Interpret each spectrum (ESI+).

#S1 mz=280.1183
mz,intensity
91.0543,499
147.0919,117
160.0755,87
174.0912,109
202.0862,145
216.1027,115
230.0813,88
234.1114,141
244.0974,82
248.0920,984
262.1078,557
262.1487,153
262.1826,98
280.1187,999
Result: Reads as calcium adduct ion (CaC11H23NO3Na+). (p = 0.51). RT = 3.1 min

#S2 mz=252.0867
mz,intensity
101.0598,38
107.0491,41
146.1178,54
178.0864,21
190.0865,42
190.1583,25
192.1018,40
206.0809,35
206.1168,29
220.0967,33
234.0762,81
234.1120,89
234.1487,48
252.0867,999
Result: Mass differences fit H2O to 234.0762, CH2O2 to 206.0809, C2H2O3 to 178.0864. By mass alone: 107.0491 C7H7O+, 101.0598 C5H9O2+. No confident formula. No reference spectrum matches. RT = 3.5 min

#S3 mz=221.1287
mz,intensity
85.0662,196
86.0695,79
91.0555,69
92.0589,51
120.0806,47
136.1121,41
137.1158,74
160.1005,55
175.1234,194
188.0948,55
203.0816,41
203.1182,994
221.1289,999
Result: Likely formula C12H16N2O2 ([M+H]+, ion C12H17N2O2+). (p = 0.71). RT = 3.1 min.
Fragment ions: 120.0806 = C8H10N+ (loss of C4H7NO2); 136.1121 = C9H14N+ (loss of C3H3NO2); 175.1234 = C11H15N2+ (loss of CH2O2); 203.1182 = C12H15N2O+ (loss of H2O); 221.1289 = C12H17N2O2+ (precursor)

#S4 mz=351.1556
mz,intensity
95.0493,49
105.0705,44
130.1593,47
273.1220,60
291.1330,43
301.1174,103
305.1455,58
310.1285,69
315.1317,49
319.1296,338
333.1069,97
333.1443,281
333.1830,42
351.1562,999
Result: Tentative composition C17H23N2O6+. (p = 0.85). RT = 3.1 min.
Fragment ions: 95.0493 = C6H7O+; 105.0705 = C8H9+; 310.1285 = C15H20NO6+ (loss of C2H3N); 319.1296 = C16H19N2O5+ (loss of CH4O); 333.1443 = C17H21N2O5+ (loss of H2O); 351.1562 = C17H23N2O6+ (precursor)

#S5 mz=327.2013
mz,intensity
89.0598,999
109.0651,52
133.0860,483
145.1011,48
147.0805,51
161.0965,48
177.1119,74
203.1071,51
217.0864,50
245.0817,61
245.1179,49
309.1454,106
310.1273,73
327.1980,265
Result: [M+H]+ of C14H30O8; a weak lead is heptaethylene glycol, OCCOCCOCCOCCOCCOCCOCCO or something close to it. (p = 0.68). RT = 3.4 min.
Ranked candidates for C14H30O8 [M+H]+: heptaethylene glycol, OCCOCCOCCOCCOCCOCCOCCO 0.14; something else 0.86
Fragment ions: 89.0598 = C4H9O2+; 109.0651 = C7H9O+; 133.0860 = C6H13O3+ (loss of C8H18O5); 145.1011 = C11H13+ (loss of C3H18O8); 147.0805 = C10H11O+ (loss of C4H20O7); 161.0965 = C11H13O+ (loss of C3H18O7); 177.1119 = C8H17O4+ (loss of C6H14O4); 327.1980 = C14H31O8+ (precursor)

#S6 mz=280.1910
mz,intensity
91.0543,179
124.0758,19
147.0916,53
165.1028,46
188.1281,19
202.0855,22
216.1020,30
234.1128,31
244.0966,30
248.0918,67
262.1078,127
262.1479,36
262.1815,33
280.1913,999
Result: Tentative composition C16H26NO3+. A better scan would help confirm this. RT = 3.2 min

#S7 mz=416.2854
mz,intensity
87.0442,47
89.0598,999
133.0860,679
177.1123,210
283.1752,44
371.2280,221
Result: Likely formula C18H38O9 ([M+NH4]+, ion C18H42NO9+). Likely class: Organooxygen compounds. (p = 0.84). RT = 3.6 min.
Ranked candidates for C18H38O9 [M+NH4]+: 3,6,9,12,15,18,21,24-octaoxahexacosan-1-ol, CCOCCOCCOCCOCCOCCOCCOCCOCCO 0.41; something else 0.59
Fragment ions: 87.0442 = C4H7O2+; 89.0598 = C4H9O2+; 133.0860 = C6H13O3+; 177.1123 = C8H17O4+; 283.1752 = C12H27O7+ (loss of C6H15NO2); 371.2280 = C16H35O9+ (loss of C2H7N)

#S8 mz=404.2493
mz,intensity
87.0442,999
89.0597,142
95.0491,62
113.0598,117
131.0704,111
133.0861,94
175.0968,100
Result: Tentative composition C16H38NO10+. Another ion of the same compound would help confirm this. (p = 0.69). RT = 3.3 min.
Fragment ions: 87.0442 = C4H7O2+; 89.0597 = C4H9O2+; 95.0491 = C6H7O+; 113.0598 = C6H9O2+; 131.0704 = C6H11O3+; 133.0861 = C6H13O3+; 175.0968 = C8H15O4+

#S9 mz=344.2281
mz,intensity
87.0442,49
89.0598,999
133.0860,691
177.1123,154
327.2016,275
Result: [M+NH4]+ of C14H30O8; best candidate, uncertain: heptaethylene glycol, OCCOCCOCCOCCOCCOCCOCCO. (p = 0.56). RT = 3.4 min.
Ranked candidates for C14H30O8 [M+NH4]+: heptaethylene glycol, OCCOCCOCCOCCOCCOCCOCCO 0.56; something else 0.44
Fragment ions: 87.0442 = C4H7O2+; 89.0598 = C4H9O2+; 133.0860 = C6H13O3+; 177.1123 = C8H17O4+ (loss of C6H17NO4); 327.2016 = C14H31O8+ (loss of NH3)

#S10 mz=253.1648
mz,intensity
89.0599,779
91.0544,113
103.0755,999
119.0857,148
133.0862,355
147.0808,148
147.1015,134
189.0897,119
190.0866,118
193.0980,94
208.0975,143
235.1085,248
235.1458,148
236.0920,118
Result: By mass alone: 147.1015 C7H15O3+, 133.0862 C6H13O3+, 103.0755 C5H11O2+, 89.0599 C4H9O2+. Possible markers: 133.0862 (polyethylene glycol unit), 89.0599 (polyethylene glycol unit). Tentative formulas, best first: C11H25O6+ (50% of fragment height). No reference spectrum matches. RT = 3.2 min

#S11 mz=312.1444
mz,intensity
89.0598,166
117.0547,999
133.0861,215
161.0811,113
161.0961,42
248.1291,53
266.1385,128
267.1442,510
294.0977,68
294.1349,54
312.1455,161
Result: Likely formula C15H21NO6 ([M+H]+, ion C15H22NO6+). (p = 0.88). RT = 3.3 min.
Ranked candidates for C15H21NO6 [M+H]+: Domoic acid, CC(=CC=CC(C)C(=O)O)C1CNC(C(=O)O)C1CC(=O)O 0.13; something else 0.87
Fragment ions: 89.0598 = C4H9O2+; 117.0547 = C5H9O3+ (loss of C10H13NO3); 133.0861 = C6H13O3+ (loss of C9H9NO3); 161.0811 = C7H13O4+ (loss of C8H9NO2); 161.0961 = C11H13O+ (loss of C4H9NO5); 248.1291 = C14H18NO3+ (loss of CH2O2 + H2O); 266.1385 = C14H20NO4+ (loss of CH2O2); 312.1455 = C15H22NO6+ (precursor)

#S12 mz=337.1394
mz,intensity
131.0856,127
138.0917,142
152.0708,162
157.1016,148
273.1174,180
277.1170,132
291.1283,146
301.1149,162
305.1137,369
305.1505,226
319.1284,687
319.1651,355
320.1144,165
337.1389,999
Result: Tentative composition C16H21N2O6+. (p = 0.76). RT = 3.6 min.
Fragment ions: 131.0856 = C10H11+; 138.0917 = C8H12NO+ (loss of C8H9NO5); 152.0708 = C8H10NO2+ (loss of C8H11NO4); 157.1016 = C12H13+ (loss of C4H8N2O6); 305.1137 = C15H17N2O5+ (loss of CH4O); 319.1284 = C16H19N2O5+ (loss of H2O); 337.1389 = C16H21N2O6+ (precursor)

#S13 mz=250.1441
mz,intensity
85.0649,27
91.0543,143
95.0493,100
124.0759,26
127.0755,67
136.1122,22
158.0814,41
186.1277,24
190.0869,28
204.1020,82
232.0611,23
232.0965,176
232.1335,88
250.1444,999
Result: Ion formula C14H20NO3+; adduct and structure open. (p = 0.99). RT = 3.1 min.
Fragment ions: 85.0649 = C5H9O+ (loss of C9H11NO2); 91.0543 = C7H7+ (loss of C7H13NO3); 95.0493 = C6H7O+ (loss of C8H13NO2); 124.0759 = C7H10NO+ (loss of C7H10O2); 127.0755 = C7H11O2+ (loss of C7H9NO); 136.1122 = C9H14N+ (loss of C5H6O3); 158.0814 = C7H12NO3+ (loss of C7H8); 186.1277 = C13H16N+ (loss of CH2O2 + H2O); 190.0869 = C11H12NO2+ (loss of C3H8O); 204.1020 = C12H14NO2+ (loss of C2H6O); 232.1335 = C14H18NO2+ (loss of H2O); 250.1444 = C14H20NO3+ (precursor)

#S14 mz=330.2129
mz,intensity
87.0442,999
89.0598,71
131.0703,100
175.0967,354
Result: Tentative composition C13H32NO8+. Another ion of the same compound would help confirm this. (p = 0.88). RT = 3.1 min.
Fragment ions: 87.0442 = C4H7O2+; 89.0598 = C4H9O2+; 131.0703 = C6H11O3+ (loss of C7H21NO5); 175.0967 = C8H15O4+ (loss of C5H17NO4)

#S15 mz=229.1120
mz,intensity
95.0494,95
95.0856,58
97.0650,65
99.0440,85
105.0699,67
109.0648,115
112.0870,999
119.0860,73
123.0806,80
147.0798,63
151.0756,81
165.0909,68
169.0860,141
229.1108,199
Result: By mass alone: 123.0806 C8H11O+, 119.0860 C9H11+, 112.0870 C5H10N3+, 109.0648 C7H9O+, 105.0699 C8H9+, 97.0650 C6H9O+, 95.0856 C7H11+, 95.0494 C6H7O+. Tentative formulas, best first: C9H17N4OS+ (68% of fragment height). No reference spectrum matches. RT = 3.4 min

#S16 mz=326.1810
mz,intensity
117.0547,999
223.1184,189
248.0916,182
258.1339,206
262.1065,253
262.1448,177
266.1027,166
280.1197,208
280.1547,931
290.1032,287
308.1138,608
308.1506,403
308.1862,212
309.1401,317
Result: Tentative composition C13H28NO8+. A better scan would help confirm this. RT = 3.5 min

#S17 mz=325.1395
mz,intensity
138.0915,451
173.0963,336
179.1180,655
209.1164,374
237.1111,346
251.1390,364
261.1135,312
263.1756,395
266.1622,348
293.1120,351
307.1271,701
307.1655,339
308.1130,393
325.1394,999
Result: Tentative composition C15H21N2O6+. A better scan would help confirm this. (p = 0.87). RT = 3.6 min.
Fragment ions: 138.0915 = C8H12NO+ (loss of C7H9NO5); 173.0963 = C12H13O+ (loss of C3H8N2O5); 179.1180 = C10H15N2O+ (loss of C5H6O5); 251.1390 = C13H19N2O3+ (loss of C2H2O3); 308.1130 = C15H18NO6+ (loss of NH3); 325.1394 = C15H21N2O6+ (precursor)

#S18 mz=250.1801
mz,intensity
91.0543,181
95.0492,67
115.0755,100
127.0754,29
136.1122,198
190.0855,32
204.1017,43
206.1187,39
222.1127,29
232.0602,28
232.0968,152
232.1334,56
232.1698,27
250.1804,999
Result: Likely formula C15H23NO2 ([M+H]+, ion C15H24NO2+). (p = 0.83). RT = 3.3 min.
Ranked candidates for C15H23NO2 [M+H]+: 6-(1-phenylpropan-2-ylamino)hexanoic acid, CC(Cc1ccccc1)NCCCCCC(=O)O 0.10; 6-(3-phenylpropylamino)hexanoic acid, O=C(O)CCCCCNCCCc1ccccc1 0.03; something else 0.87
Fragment ions: 91.0543 = C7H7+ (loss of C8H17NO2); 95.0492 = C6H7O+ (loss of C9H17NO); 115.0755 = C6H11O2+ (loss of C9H13N); 127.0754 = C7H11O2+ (loss of C8H13N); 136.1122 = C9H14N+ (loss of C6H10O2); 206.1187 = C12H16NO2+ (loss of C3H8); 232.1698 = C15H22NO+ (loss of H2O); 250.1804 = C15H24NO2+ (precursor)

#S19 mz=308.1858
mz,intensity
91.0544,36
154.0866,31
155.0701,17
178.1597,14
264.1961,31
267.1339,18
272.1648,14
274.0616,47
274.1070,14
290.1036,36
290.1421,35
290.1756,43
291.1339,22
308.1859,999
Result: Tentative composition C17H26NO4+. (p = 0.72). RT = 3.4 min.
Fragment ions: 91.0544 = C7H7+; 154.0866 = C8H12NO2+ (loss of C9H14O2); 155.0701 = C8H11O3+ (loss of C9H15NO); 178.1597 = C12H20N+ (loss of C5H6O4); 264.1961 = C16H26NO2+ (loss of CO2); 272.1648 = C17H22NO2+ (loss of 2 H2O); 290.1756 = C17H24NO3+ (loss of H2O); 308.1859 = C17H26NO4+ (precursor)

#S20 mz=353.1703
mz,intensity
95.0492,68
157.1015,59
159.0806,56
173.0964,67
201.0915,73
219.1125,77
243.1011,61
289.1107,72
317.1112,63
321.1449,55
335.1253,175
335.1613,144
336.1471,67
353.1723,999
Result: Mass differences fit CH4O to 321.1449. By mass alone: 157.1015 C12H13+, 95.0492 C6H7O+. No confident formula. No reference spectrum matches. RT = 3.3 min

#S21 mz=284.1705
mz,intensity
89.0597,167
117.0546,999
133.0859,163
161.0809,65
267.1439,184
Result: [M+NH4]+ of C11H22O7; best candidate, uncertain: COC(=O)COCCOCCOCCOCCO. (p = 0.69). RT = 3.4 min.
Ranked candidates for C11H22O7 [M+NH4]+: COC(=O)COCCOCCOCCOCCO 0.69; something else 0.31
Fragment ions: 89.0597 = C4H9O2+ (loss of C7H17NO5); 117.0546 = C5H9O3+ (loss of C6H17NO4); 133.0859 = C6H13O3+ (loss of C5H13NO4); 267.1439 = C11H23O7+ (loss of NH3)

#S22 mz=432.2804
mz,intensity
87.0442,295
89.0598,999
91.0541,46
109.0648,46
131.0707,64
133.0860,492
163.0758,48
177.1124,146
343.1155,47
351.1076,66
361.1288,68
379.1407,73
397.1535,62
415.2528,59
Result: [M+NH4]+ of C18H38O10; best candidate, uncertain: Nonaethylene glycol, OCCOCCOCCOCCOCCOCCOCCOCCOCCO. Likely class: Organooxygen compounds. (p = 0.68). RT = 3.5 min.
Ranked candidates for C18H38O10 [M+NH4]+: Nonaethylene glycol, OCCOCCOCCOCCOCCOCCOCCOCCOCCO 0.68; something else 0.32
Fragment ions: 87.0442 = C4H7O2+; 89.0598 = C4H9O2+; 91.0541 = C7H7+; 109.0648 = C7H9O+; 131.0707 = C6H11O3+; 133.0860 = C6H13O3+; 163.0758 = C10H11O2+; 177.1124 = C8H17O4+

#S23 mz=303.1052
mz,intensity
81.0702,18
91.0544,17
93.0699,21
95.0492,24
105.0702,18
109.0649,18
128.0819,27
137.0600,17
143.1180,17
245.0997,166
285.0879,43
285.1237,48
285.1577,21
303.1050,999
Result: Tentative composition C11H20NaO8+. (p = 0.75). RT = 3.5 min.
Fragment ions: 81.0702 = C6H9+; 91.0544 = C7H7+; 93.0699 = C7H9+; 95.0492 = C6H7O+; 105.0702 = C8H9+ (loss of C3H11NaO8); 109.0649 = C7H9O+ (loss of C4H11NaO7); 137.0600 = C8H9O2+ (loss of C3H11NaO6); 245.0997 = C9H18NaO6+ (loss of C2H2O2); 303.1050 = C11H20NaO8+ (precursor)

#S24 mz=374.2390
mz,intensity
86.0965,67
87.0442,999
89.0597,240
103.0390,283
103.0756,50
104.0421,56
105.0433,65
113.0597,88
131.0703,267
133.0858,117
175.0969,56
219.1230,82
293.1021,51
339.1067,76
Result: Likely formula C15H32O9 ([M+NH4]+, ion C15H36NO9+). A better scan would help confirm this. (p = 0.87). RT = 3.4 min.
Ranked candidates for C15H32O9 [M+NH4]+: OCCOCCOCCOCCOCCOCCOCC(O)CO 0.13; something else 0.87
Fragment ions: 87.0442 = C4H7O2+; 89.0597 = C4H9O2+; 103.0390 = C4H7O3+; 103.0756 = C5H11O2+; 113.0597 = C6H9O2+; 131.0703 = C6H11O3+; 133.0858 = C6H13O3+; 175.0969 = C8H15O4+ (loss of C7H21NO5)

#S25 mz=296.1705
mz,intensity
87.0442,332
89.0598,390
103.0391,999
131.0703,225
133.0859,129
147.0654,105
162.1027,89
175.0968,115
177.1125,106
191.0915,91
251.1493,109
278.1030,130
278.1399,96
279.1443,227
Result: [M+NH4]+ of C12H22O7; best candidate, uncertain: 1,4,7,10,13,16-hexaoxacyclooctadecan-2-one, O=C1COCCOCCOCCOCCOCCO1. (p = 0.65). RT = 3.6 min.
Ranked candidates for C12H22O7 [M+NH4]+: 1,4,7,10,13,16-hexaoxacyclooctadecan-2-one, O=C1COCCOCCOCCOCCOCCO1 0.65; something else 0.35
Fragment ions: 87.0442 = C4H7O2+; 89.0598 = C4H9O2+; 103.0391 = C4H7O3+ (loss of C8H19NO4); 131.0703 = C6H11O3+ (loss of C6H15NO4); 133.0859 = C6H13O3+ (loss of C6H13NO4); 147.0654 = C6H11O4+ (loss of C6H15NO3); 175.0968 = C8H15O4+ (loss of C4H11NO3); 177.1125 = C8H17O4+ (loss of C4H9NO3); 191.0915 = C8H15O5+ (loss of C4H11NO2); 251.1493 = C11H23O6+ (loss of CH3NO); 279.1443 = C12H23O7+ (loss of NH3)

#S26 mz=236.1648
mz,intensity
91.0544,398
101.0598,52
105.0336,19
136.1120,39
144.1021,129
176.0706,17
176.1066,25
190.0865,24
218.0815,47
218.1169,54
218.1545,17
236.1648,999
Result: Ion formula C14H22NO2+; adduct and structure open. (p = 0.99). RT = 3.2 min.
Ranked candidates: benzyl-(4-methoxy-4-oxobutyl)-dimethylazanium, COC(=O)CCC[N+](C)(C)Cc1ccccc1 as [M]+ 0.24; 5-(1-phenylpropan-2-ylamino)pentanoic acid, CC(Cc1ccccc1)NCCCCC(=O)O as [M+H]+ 0.05; something else 0.71
Fragment ions: 91.0544 = C7H7+ (loss of C7H15NO2); 101.0598 = C5H9O2+ (loss of C9H13N); 105.0336 = C7H5O+ (loss of C7H17NO); 136.1120 = C9H14N+ (loss of C5H8O2); 144.1021 = C7H14NO2+ (loss of C7H8); 176.1066 = C11H14NO+ (loss of C3H8O); 218.1545 = C14H20NO+ (loss of H2O); 236.1648 = C14H22NO2+ (precursor)

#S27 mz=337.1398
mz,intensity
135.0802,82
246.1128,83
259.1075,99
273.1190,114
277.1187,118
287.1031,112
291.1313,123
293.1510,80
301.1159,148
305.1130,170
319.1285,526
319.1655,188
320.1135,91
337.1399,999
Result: Tentative composition C16H21N2O6+. (p = 0.76). RT = 3.2 min.
Fragment ions: 135.0802 = C9H11O+; 246.1128 = C14H16NO3+ (loss of C2H5NO3); 259.1075 = C14H15N2O3+ (loss of C2H6O3); 277.1187 = C14H17N2O4+ (loss of C2H4O2); 287.1031 = C15H15N2O4+ (loss of CH6O2); 305.1130 = C15H17N2O5+ (loss of CH4O); 319.1285 = C16H19N2O5+ (loss of H2O); 320.1135 = C16H18NO6+ (loss of NH3); 337.1399 = C16H21N2O6+ (precursor)

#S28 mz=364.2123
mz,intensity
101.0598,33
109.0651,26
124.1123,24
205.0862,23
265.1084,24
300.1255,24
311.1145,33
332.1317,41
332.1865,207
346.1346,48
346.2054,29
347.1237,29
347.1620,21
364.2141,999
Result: Tentative composition C20H30NO5+. (p = 0.59). RT = 3.5 min.
Fragment ions: 101.0598 = C5H9O2+; 109.0651 = C7H9O+; 124.1123 = C8H14N+; 205.0862 = C12H13O3+ (loss of C8H17NO2); 332.1865 = C19H26NO4+ (loss of CH4O); 364.2141 = C20H30NO5+ (precursor)

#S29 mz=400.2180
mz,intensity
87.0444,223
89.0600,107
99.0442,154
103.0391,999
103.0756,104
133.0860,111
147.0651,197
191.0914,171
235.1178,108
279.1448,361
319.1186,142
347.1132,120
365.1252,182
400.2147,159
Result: Likely formula C16H30O10 ([M+NH4]+, ion C16H34NO10+). (p = 0.80). RT = 3.4 min.
Ranked candidates for C16H30O10 [M+NH4]+: CCOC(=O)COCCOCCOCCOCCOCCOCC(=O)O (in silico) 0.14; COC(=O)CCOCCOCCOCCOCCOCCOCC(=O)O 0.05; something else 0.81
Fragment ions: 87.0444 = C4H7O2+; 89.0600 = C4H9O2+; 99.0442 = C5H7O2+; 103.0391 = C4H7O3+; 103.0756 = C5H11O2+; 133.0860 = C6H13O3+; 147.0651 = C6H11O4+; 191.0914 = C8H15O5+; 235.1178 = C10H19O6+ (loss of C6H15NO4); 279.1448 = C12H23O7+ (loss of C4H11NO3); 400.2147 = C16H34NO10+ (precursor)

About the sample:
Source given for the study: environmental samples
Instrument: Q Exactive
Preparation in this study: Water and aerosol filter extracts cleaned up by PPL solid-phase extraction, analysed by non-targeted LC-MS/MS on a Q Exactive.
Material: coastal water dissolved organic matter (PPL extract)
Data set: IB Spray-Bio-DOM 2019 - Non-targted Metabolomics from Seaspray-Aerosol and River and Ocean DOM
